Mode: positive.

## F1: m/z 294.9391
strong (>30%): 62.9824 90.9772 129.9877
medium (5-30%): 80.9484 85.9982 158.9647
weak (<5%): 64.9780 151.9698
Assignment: Likely inorganic or metal-containing ion. Confidence 0.80. Eluted at 767 s.

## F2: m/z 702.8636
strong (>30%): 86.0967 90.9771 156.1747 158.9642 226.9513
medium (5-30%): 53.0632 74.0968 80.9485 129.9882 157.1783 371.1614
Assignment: By mass alone: 86.0967 C5H12N+, 74.0968 C4H12N+. Possible markers: 86.0967 (leucine or isoleucine immonium). Eluted at 767 s.

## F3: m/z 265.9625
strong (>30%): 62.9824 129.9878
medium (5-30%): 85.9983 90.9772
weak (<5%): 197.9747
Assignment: Likely inorganic or metal-containing ion. Confidence 0.80. Eluted at 770 s.

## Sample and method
Instrument: Q Exactive HF
Run type: blank
Method: LC-MS/MS positive mode, Q Exactive HF
Project: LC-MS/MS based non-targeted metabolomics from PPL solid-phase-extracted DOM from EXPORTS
Tags: DOM, LC-MS/MS
